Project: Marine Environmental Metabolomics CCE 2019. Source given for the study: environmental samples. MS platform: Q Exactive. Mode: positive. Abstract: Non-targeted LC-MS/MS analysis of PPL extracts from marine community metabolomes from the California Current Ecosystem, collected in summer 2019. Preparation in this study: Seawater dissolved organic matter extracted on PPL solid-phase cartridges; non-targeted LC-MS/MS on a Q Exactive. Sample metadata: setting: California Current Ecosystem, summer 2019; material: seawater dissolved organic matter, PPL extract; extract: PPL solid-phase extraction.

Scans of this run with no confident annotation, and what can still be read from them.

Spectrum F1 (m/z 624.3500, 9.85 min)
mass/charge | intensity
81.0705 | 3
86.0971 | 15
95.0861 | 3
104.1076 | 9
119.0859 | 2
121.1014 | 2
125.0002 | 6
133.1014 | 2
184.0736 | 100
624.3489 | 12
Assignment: Fragments with one fitting formula: 104.1076 C5H14NO+, 86.0971 C5H12N+. Candidate ion formulas, none certain: C29H55NO11P+ (score 0.23, explains 100%). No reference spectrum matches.

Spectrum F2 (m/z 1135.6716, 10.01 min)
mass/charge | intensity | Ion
86.0970 | 17 | C5H12N+
104.1075 | 90 | C5H14NO+
125.0002 | 7 | C2H6O4P+
184.0735 | 100 | C5H15NO4P+
236.1494 | 11 | C10H22NO5+
502.3491 | 4 | C37H44N+
520.3615 | 20 | 
550.3302 | 11 | 
568.3401 | 43 | 
Assignment: Tentative composition C60H101N2O14P2+. Confidence 0.81.

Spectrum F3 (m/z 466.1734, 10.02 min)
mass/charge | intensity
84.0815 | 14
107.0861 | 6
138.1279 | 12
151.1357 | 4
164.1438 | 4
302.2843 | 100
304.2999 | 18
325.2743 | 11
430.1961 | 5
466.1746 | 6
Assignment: Fragments with one fitting formula: 138.1279 C9H16N+, 107.0861 C8H11+, 84.0815 C5H10N+. Formula: undetermined. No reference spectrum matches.

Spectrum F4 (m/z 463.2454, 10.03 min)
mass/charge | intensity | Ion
81.0705 | 28 | C6H9+
93.0705 | 9 | C7H9+
95.0861 | 30 | C7H11+
98.9847 | 27 | H4O4P+
104.1075 | 15 | 
109.1017 | 19 | C8H13+
121.1016 | 9 | C9H13+
155.0105 | 57 | C3H8O5P+
309.2426 | 100 | C19H33O3+
445.2352 | 20 | C22H38O7P+ loss of H2O
Assignment: Tentative composition C22H40O8P+. Confidence 0.56.

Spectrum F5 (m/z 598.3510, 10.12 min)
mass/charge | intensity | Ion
81.0705 | 3 | 
86.0970 | 12 | C5H12N+
93.0703 | 2 | 
95.0862 | 3 | 
104.1075 | 100 | C5H14NO+
125.0000 | 3 | 
132.1021 | 20 | C6H14NO2+
184.0735 | 42 | C5H15NO4P+
562.3744 | 30 | 
598.3500 | 51 | C31H53NO8P+ (precursor)
Assignment: Tentative composition C31H53NO8P+.

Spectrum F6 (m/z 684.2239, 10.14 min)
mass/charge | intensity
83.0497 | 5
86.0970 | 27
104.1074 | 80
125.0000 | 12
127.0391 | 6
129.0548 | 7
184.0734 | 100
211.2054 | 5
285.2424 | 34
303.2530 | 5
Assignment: Fragments with one fitting formula: 129.0548 C6H9O3+, 127.0391 C6H7O3+, 104.1074 C5H14NO+, 86.0970 C5H12N+, 83.0497 C5H7O+. Often a marker: 104.1074 (choline); isomers are possible. Candidate ion formulas, none certain: C29H38N3O16+ (score 0.17, explains 92%). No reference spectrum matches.

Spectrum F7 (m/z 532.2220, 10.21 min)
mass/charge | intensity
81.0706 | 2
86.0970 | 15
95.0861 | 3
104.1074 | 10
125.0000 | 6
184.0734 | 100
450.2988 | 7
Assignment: Fragments with one fitting formula: 104.1074 C5H14NO+, 86.0970 C5H12N+. Formula: undetermined. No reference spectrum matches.

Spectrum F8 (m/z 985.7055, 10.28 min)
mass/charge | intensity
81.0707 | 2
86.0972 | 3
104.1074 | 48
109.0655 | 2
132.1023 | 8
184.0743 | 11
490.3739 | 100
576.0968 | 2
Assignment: Fragments with one fitting formula: 132.1023 C6H14NO2+, 104.1074 C5H14NO+. Often a marker: 104.1074 (choline); isomers are possible. Formula: undetermined. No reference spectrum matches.

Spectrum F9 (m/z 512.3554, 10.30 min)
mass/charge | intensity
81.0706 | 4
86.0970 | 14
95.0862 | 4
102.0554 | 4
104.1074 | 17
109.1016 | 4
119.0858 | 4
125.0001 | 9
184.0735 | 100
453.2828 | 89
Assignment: Losses from the precursor: C3H9N to 453.2828. Fragments with one fitting formula: 104.1074 C5H14NO+, 86.0970 C5H12N+. Often a marker: 104.1074 (choline); isomers are possible. Candidate ion formulas, none certain: C26H51NNaO7+ (score 0.21, explains 94%). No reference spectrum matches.

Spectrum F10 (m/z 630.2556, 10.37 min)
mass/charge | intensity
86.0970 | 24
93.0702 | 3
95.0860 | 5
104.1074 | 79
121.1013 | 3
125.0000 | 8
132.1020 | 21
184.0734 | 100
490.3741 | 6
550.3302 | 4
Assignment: Fragments with one fitting formula: 132.1020 C6H14NO2+, 104.1074 C5H14NO+, 86.0970 C5H12N+. Often a marker: 104.1074 (choline); isomers are possible. Candidate ion formulas, none certain: C32H40NO12+ (score 0.32, explains 84%). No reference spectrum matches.

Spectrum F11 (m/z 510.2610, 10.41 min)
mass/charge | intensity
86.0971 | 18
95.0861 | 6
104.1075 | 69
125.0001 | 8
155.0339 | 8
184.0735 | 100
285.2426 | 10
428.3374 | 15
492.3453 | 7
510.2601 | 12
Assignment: Fragments with one fitting formula: 104.1075 C5H14NO+, 95.0861 C7H11+, 86.0971 C5H12N+. Often a marker: 104.1075 (choline); isomers are possible. Formula: undetermined. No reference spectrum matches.

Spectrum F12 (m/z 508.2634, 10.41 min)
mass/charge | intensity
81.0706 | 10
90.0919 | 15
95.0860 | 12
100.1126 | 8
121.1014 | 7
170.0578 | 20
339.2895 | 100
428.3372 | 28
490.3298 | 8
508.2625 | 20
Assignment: Fragments with one fitting formula: 121.1014 C9H13+, 100.1126 C6H14N+, 95.0860 C7H11+, 90.0919 C4H12NO+, 81.0706 C6H9+. Candidate ion formulas, none certain: C21H44NNaO9P+ (score 0.27, explains 87%); C23H39N3NaO8+ (score 0.13, explains 87%). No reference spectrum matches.

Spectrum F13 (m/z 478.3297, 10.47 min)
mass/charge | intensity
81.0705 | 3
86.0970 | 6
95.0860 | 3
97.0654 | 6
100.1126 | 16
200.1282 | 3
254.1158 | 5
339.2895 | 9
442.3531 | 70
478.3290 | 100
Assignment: Tentative composition C24H49NO6P+. This ion alone may not settle the call.

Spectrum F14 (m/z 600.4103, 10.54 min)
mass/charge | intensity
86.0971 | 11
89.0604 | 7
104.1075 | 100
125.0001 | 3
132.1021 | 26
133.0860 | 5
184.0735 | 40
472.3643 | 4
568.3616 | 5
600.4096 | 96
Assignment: Fragments with one fitting formula: 132.1021 C6H14NO2+, 104.1075 C5H14NO+, 89.0604 C4H9O2+, 86.0971 C5H12N+. Often a marker: 104.1075 (choline); isomers are possible. Formula: undetermined. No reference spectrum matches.

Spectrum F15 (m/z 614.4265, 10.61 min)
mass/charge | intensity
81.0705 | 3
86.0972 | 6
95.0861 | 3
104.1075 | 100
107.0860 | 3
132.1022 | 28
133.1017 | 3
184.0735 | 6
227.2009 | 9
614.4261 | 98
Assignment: Fragments with one fitting formula: 132.1022 C6H14NO2+, 104.1075 C5H14NO+, 86.0972 C5H12N+. Often a marker: 104.1075 (choline); isomers are possible. Candidate ion formulas, none certain: C33H60NO9+ (score 0.76, explains 97%). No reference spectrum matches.

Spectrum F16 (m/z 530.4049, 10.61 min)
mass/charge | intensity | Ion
95.0861 | 5 | C7H11+
101.0238 | 5 | C4H5O3+
104.1075 | 28 | C5H14NO+
132.1022 | 6 | C6H14NO2+
341.2686 | 5 | 
413.2900 | 8 | C23H41O6+
435.2721 | 11 | 
471.2484 | 13 | 
472.3637 | 6 | C26H50NO6+ loss of C3H6O
530.4056 | 100 | C29H56NO7+ (precursor)
Assignment: Tentative composition C29H56NO7+. This scan alone may not settle the call. Confidence 0.86.
Candidates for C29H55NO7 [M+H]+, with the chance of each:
- CCCCCCCCCC=CCCCCCCCC(=O)OCC(O)COC(OCC[N+](C)(C)C)C(=O)[O-], p=0.20
- not listed, p=0.80

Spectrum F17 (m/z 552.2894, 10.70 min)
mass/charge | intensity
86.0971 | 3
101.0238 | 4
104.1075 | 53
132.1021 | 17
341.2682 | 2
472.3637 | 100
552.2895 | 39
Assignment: Fragments with one fitting formula: 132.1021 C6H14NO2+, 104.1075 C5H14NO+. Often a marker: 104.1075 (choline); isomers are possible. Formula: undetermined. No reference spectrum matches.

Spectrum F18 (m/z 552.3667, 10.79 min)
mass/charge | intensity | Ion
81.0705 | 4 | 
86.0970 | 14 | C5H12N+
95.0860 | 4 | C7H11+
104.1074 | 14 | C5H14NO+
109.1016 | 3 | 
125.0001 | 6 | C2H6O4P+
132.1021 | 4 | 
184.0735 | 100 | C5H15NO4P+
263.2368 | 5 | 
472.3633 | 21 | 
Assignment: Likely the lipid PC 19:0 (C27H54NO8P, [M+H]+). Confidence 0.79.

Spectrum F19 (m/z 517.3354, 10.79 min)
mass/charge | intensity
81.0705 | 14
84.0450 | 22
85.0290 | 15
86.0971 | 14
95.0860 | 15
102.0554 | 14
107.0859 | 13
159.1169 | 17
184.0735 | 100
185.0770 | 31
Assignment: Fragments with one fitting formula: 159.1169 C12H15+, 107.0859 C8H11+, 102.0554 C4H8NO2+, 95.0860 C7H11+, 86.0971 C5H12N+, 85.0290 C4H5O2+, 84.0450 C4H6NO+, 81.0705 C6H9+. Often a marker: 84.0450 (glutamate or glutamine fragment); isomers are possible. Formula: undetermined. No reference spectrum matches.

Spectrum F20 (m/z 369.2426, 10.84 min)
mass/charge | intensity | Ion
109.1014 | 9 | C8H13+
119.0858 | 9 | C9H11+
121.1014 | 11 | C9H13+
133.1014 | 9 | 
149.0963 | 37 | C10H13O+
211.1481 | 10 | C16H19+
253.1584 | 18 | 
271.1693 | 100 | C18H23O2+ loss of C6H10O
324.3262 | 50 | 
369.2419 | 11 | C24H33O3+ (precursor)
Assignment: Tentative composition C24H33O3+. Confidence 0.79.

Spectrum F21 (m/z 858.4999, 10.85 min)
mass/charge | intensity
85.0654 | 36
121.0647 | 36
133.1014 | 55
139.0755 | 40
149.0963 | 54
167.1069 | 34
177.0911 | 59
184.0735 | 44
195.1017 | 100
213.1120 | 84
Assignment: Fragments with one fitting formula: 149.0963 C10H13O+, 85.0654 C5H9O+. Formula: undetermined. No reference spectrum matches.

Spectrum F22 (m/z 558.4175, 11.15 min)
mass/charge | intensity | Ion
81.0706 | 41 | C6H9+
84.0450 | 100 | C4H6NO+
85.0291 | 32 | C4H5O2+
95.0861 | 60 | C7H11+
102.0554 | 49 | C4H8NO2+
145.1013 | 45 | 
157.1015 | 32 | C12H13+
159.1170 | 77 | C12H15+
439.3556 | 36 | 
457.3679 | 37 | C30H49O3+
Assignment: C34H56NO5+; most likely C34H55NO5 as [M+H]+. No structure assigned. Confidence 0.86.

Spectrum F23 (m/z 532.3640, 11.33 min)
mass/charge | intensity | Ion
81.0705 | 55 | C6H9+
84.0450 | 100 | C4H6NO+
85.0290 | 43 | C4H5O2+
95.0860 | 67 | C7H11+
102.0554 | 61 | C4H8NO2+
107.0859 | 29 | C8H11+
109.1015 | 42 | C8H13+
135.1169 | 28 | C10H15+
413.3414 | 42 | 
431.3523 | 42 | C28H47O3+
Assignment: Tentative composition C31H50NO6+. Confidence 0.84.

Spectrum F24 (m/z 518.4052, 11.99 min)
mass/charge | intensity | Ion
86.0975 | 4 | 
89.0603 | 6 | 
104.1074 | 100 | C5H14NO+
132.1021 | 20 | C6H14NO2+
133.0867 | 3 | 
239.1503 | 3 | 
421.3569 | 3 | 
482.3863 | 5 | C28H52NO5+ loss of 2 H2O
518.4084 | 78 | C28H56NO7+ (precursor)
Assignment: Tentatively LDGCC 18:0, CCCCCCCCCCCCCCCCCC(=O)OCC(O)COC(OCC[N+](C)(C)C)C(=O)[O-] or a related isomer (C28H55NO7, [M+H]+). Confidence 0.59.
Candidates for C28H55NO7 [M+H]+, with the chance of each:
- LDGCC 18:0, CCCCCCCCCCCCCCCCCC(=O)OCC(O)COC(OCC[N+](C)(C)C)C(=O)[O-], p=0.59
- not listed, p=0.41

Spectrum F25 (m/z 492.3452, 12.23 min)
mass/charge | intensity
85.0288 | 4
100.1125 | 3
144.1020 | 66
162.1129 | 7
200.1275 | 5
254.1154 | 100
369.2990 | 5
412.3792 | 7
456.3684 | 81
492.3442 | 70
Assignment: Fragments with one fitting formula: 162.1129 C7H16NO3+, 144.1020 C7H14NO2+. Formula: undetermined. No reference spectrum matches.

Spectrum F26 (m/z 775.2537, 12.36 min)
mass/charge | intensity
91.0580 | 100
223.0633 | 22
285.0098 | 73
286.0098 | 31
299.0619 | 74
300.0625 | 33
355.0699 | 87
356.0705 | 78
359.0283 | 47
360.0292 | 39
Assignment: Likely siloxane background ion. Confidence 0.95.

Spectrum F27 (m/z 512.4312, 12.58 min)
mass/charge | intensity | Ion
76.0400 | 100 | C2H6NO2+
81.0707 | 18 | C6H9+
83.0862 | 20 | C6H11+
95.0862 | 24 | C7H11+
109.1014 | 25 | C8H13+
121.1016 | 17 | C9H13+
135.1170 | 21 | C10H15+
149.1330 | 22 | C11H17+
298.2376 | 81 | 
316.2480 | 25 | 
Assignment: Tentatively 2-(9-decanoyloxyoctadecanoylamino)acetic acid, CCCCCCCCCC(=O)OC(CCCCCCCCC)CCCCCCCC(=O)NCC(=O)O or a related isomer (C30H57NO5, [M+H]+). Confidence 0.52.

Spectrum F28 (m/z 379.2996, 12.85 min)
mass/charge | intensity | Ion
81.0705 | 7 | C6H9+
109.1017 | 15 | C8H13+
173.0961 | 10 | C12H13O+
201.1277 | 6 | C14H17O+
227.1427 | 5 | 
253.1582 | 5 | 
267.1751 | 8 | C19H23O+
268.1821 | 25 | 
269.1909 | 8 | C19H25O+
379.2997 | 100 | C27H39O+ (precursor)
Assignment: The ion is C27H39O+. Confidence 0.90.
